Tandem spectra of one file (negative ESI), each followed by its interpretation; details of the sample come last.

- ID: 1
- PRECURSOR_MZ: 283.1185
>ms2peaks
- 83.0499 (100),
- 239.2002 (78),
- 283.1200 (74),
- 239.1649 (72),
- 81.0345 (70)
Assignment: Tentative composition C14H19O6-. The spectrum may be mixed. RT 15.2 min. CE 30.
Assigned peaks: 81.0345: C5H5O-; 83.0499: C5H7O-; 283.1200: C14H19O6- (precursor)

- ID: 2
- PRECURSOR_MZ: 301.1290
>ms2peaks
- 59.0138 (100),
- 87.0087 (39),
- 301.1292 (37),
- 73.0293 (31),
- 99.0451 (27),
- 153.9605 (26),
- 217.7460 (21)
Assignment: Tentative composition C14H21O7-. The spectrum may be mixed. RT 15.2 min. CE 30.
Assigned peaks: 59.0138: C2H3O2-; 73.0293: C3H5O2-; 87.0087: C3H3O3-; 99.0451: C5H7O2-; 301.1292: C14H21O7- (precursor)

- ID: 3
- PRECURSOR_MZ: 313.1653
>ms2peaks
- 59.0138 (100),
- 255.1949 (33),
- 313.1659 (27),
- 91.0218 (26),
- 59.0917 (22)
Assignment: Tentative composition C16H25O6-. A better scan would help confirm this. The spectrum may be mixed. RT 15.2 min. CE 30.
Assigned peaks: 59.0138: C2H3O2-; 313.1659: C16H25O6- (precursor)

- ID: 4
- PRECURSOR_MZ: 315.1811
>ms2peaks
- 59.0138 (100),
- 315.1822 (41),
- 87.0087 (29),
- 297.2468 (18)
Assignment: Tentative composition C16H27O6-. The spectrum may be mixed. RT 15.3 min. CE 30.
Assigned peaks: 59.0138: C2H3O2-; 87.0087: C3H3O3-; 315.1822: C16H27O6- (precursor)

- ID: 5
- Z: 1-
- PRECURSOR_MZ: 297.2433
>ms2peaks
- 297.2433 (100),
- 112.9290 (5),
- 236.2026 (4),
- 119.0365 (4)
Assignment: Tentative composition C18H33O3-. A better scan would help confirm this. RT 15.3 min. CE 30.

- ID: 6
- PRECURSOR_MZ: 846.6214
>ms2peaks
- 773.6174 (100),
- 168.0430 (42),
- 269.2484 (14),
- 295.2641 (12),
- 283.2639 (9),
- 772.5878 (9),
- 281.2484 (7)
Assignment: Composition C46H89NO10P-; not identified further. RT 15.3 min. CE 30.

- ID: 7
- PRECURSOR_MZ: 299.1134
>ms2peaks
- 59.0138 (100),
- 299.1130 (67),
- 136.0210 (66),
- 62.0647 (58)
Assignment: Composition C14H19O7-; not identified further. A better scan would help confirm this. The spectrum may be mixed. RT 15.3 min. CE 30.

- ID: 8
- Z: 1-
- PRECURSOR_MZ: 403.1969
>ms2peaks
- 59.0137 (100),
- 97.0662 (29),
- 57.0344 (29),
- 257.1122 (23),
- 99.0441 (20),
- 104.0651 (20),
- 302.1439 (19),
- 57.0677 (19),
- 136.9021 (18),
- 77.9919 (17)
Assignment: Tentative composition C19H31O9-. A better scan would help confirm this. The spectrum may be mixed. RT 15.3 min. CE 30.
Assigned peaks: 57.0344: C3H5O-; 59.0137: C2H3O2-; 97.0662: C6H9O-

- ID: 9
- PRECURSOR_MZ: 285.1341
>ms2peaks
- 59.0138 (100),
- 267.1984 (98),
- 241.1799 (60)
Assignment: Tentative composition C14H21O6-. A better scan would help confirm this. The spectrum may be mixed. RT 15.3 min. CE 30.

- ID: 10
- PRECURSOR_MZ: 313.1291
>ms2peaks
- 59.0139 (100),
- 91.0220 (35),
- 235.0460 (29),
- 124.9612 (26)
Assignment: Tentative composition C15H21O7-. A better scan would help confirm this. The spectrum may be mixed. RT 15.3 min. CE 30.
Assigned peaks: 59.0139: C2H3O2-

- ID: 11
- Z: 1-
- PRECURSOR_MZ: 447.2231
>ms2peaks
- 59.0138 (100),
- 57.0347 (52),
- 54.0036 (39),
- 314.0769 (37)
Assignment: Tentative composition C21H35O10-. RT 15.3 min. CE 30.
Assigned peaks: 57.0347: C3H5O-; 59.0138: C2H3O2-

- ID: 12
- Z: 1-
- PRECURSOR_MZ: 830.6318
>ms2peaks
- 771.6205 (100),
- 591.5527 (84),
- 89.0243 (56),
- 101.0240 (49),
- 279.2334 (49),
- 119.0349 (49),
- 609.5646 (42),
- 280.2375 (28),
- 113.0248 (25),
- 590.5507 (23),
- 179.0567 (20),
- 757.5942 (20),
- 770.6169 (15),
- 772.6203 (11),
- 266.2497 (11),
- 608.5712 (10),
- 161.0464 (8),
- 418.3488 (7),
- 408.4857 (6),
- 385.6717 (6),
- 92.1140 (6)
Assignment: Tentative composition C46H88NO11-. RT 15.3 min. CE 30.
Assigned peaks: 89.0243: C3H5O3-; 101.0240: C4H5O3-; 113.0248: C5H5O3-; 119.0349: C4H7O4-; 161.0464: C6H9O5-; 179.0567: C6H11O6-; 266.2497: C17H32NO-; 279.2334: C18H31O2-; 418.3488: C30H44N-; 590.5507: C38H72NO3-; 770.6169: C44H84NO9- (loss of C2H4O2)

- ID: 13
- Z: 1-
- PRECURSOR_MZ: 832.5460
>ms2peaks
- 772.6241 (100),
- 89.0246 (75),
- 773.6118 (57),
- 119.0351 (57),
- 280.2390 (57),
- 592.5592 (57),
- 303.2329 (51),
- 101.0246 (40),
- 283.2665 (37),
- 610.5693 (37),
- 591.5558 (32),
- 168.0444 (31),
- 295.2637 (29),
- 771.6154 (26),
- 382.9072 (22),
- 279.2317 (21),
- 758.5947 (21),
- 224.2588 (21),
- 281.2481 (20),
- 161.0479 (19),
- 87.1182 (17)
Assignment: Tentative composition C45H80NNaO9P-. Another ion of the same compound would help confirm this. The spectrum may be mixed. RT 15.3 min. CE 30.
Assigned peaks: 87.1182: C6H15-; 89.0246: C3H5O3-; 101.0246: C4H5O3-; 119.0351: C4H7O4-; 161.0479: C9H7NO2-•; 281.2481: C18H33O2-; 295.2637: C19H35O2-; 303.2329: C20H31O2-

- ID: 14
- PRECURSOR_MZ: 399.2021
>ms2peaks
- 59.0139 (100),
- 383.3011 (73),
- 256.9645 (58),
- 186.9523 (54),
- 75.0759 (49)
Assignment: Tentative composition C20H31O8-. A better scan would help confirm this. Much of the strong signal is not assigned to this ion. The spectrum may be mixed. RT 15.3 min. CE 30.

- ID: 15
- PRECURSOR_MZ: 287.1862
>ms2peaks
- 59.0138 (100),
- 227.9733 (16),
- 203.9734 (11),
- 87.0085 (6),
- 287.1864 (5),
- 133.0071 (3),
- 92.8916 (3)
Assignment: Tentative composition C15H27O5-. Another ion of the same compound would help confirm this. The spectrum may be mixed. RT 15.3 min. CE 30.
Assigned peaks: 59.0138: C2H3O2-; 87.0085: C3H3O3-; 287.1864: C15H27O5- (precursor)

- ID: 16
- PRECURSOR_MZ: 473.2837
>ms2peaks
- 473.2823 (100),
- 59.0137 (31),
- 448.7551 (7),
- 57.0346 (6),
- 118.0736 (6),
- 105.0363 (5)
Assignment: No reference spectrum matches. No confident formula. The spectrum may be mixed. RT 15.3 min. CE 30.

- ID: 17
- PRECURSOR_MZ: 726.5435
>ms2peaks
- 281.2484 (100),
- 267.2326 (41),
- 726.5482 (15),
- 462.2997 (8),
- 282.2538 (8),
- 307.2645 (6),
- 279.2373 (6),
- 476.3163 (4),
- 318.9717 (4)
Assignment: C41H77NO7P-; most likely C41H78NO7P as [M-H]-. No structure assigned. Class: Glycerophospholipids. RT 15.3 min. CE 30.
Assigned peaks: 267.2326: C17H31O2-; 281.2484: C18H33O2-; 307.2645: C20H35O2-; 462.2997: C23H45NO6P-; 726.5482: C41H77NO7P- (precursor)

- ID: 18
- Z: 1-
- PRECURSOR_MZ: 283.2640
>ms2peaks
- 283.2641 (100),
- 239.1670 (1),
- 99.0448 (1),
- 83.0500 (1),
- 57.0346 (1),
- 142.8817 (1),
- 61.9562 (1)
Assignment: Composition C18H35O2-; not identified further. Possibly formed in the source. RT 15.3 min. CE 30.
Assigned peaks: 57.0346: C3H5O-; 83.0500: C5H7O-; 99.0448: C5H7O2- (loss of C13H28); 283.2641: C18H35O2- (precursor)

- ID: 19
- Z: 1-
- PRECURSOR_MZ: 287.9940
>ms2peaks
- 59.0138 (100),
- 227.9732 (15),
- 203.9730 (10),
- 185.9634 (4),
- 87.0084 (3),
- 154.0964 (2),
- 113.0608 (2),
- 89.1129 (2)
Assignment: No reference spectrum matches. Tentative formulas, best first: C6H11NO8PS- (score 0.47, explains 88%). Mass differences fit C2H4O2 to 227.9732. RT 15.3 min. CE 30.

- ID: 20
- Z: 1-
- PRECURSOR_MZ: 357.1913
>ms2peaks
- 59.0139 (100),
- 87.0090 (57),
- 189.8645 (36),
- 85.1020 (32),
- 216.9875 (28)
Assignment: Tentative composition C18H29O7-. The spectrum may be mixed. RT 15.3 min. CE 30.
Assigned peaks: 59.0139: C2H3O2-; 85.1020: C6H13-; 87.0090: C3H3O3-

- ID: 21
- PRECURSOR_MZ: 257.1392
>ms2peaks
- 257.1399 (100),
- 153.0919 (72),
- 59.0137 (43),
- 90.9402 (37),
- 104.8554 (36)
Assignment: Tentative composition C13H21O5-. The spectrum may be mixed. RT 15.3 min. CE 30.
Assigned peaks: 59.0137: C2H3O2- (loss of C11H18O3); 153.0919: C9H13O2- (loss of C4H8O3); 257.1399: C13H21O5- (precursor)

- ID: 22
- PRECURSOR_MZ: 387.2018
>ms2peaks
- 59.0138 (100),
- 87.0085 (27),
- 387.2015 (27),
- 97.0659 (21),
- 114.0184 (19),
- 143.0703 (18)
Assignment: Tentative composition C19H31O8-. The spectrum may be mixed. RT 15.3 min. CE 30.
Assigned peaks: 59.0138: C2H3O2-; 87.0085: C3H3O3-; 97.0659: C6H9O-; 387.2015: C19H31O8- (precursor)

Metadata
Organism: Caenorhabditis elegans
Mass spectrometer: Thermo Orbitrap ID-X Tribrid
Medium: NGM plates with OP50, 51 mM NaCl
Time: day 1 adult
Method: negative mode lipidomics, C18
Material: whole worms (day 1 adults)
Genotype: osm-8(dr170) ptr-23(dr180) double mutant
Run details: sample source: C.Elegans tissue
Title: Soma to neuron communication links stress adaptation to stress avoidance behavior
